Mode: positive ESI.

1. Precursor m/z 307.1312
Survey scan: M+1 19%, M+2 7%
strong (>30%): 112.1119 [C7H14N+] 158.1172 [C8H16NO2+] 261.1254
medium (5-30%): 84.0820 [C5H10N+] 130.1228 [C7H16NO+] 262.1291 262.8793
weak (<5%): 120.0813 [C8H10N+] 134.0971 [C9H12N+] 199.8706
Result: C12H23N2O5S+; most likely C12H22N2O5S as [M+H]+. No structure assigned. Likely class: Carboxylic acids and derivatives. Eluted at 5.3 min. CE 30.
Chance of each structure for C12H22N2O5S [M+H]+: 0.15 CCC(C)C(NC(C)C(=O)NC(CS)C(=O)O)C(=O)O (in silico); 0.85 other

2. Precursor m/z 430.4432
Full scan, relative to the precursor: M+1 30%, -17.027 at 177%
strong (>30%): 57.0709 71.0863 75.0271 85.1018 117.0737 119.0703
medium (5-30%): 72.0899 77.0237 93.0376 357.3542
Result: By mass alone: 119.0703 C5H11O3+, 85.1018 C6H13+, 77.0237 C2H5O3+, 71.0863 C5H11+. Eluted at 5.3 min. CE 30.

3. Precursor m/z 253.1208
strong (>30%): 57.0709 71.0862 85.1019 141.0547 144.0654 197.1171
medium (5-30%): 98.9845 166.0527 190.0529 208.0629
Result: By mass alone: 85.1019 C6H13+, 71.0862 C5H11+. Eluted at 5.3 min. CE 30.

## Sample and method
Source: Homo sapiens
Mass spectrometer: Agilent 6545 QTOF
Preparation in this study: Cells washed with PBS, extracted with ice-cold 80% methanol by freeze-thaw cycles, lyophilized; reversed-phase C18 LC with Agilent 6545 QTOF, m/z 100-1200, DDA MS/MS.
Run details: strain: MDA-MB-231; genotype: KDM2B knockdown (shKDM2B); material: breast cancer cells; extract: 80% methanol; chromatography: Reversed phase; Agilent InfityLab Poroshell 120 SB-C18 (100 x 2.1mm, 2.7um)
Dataset: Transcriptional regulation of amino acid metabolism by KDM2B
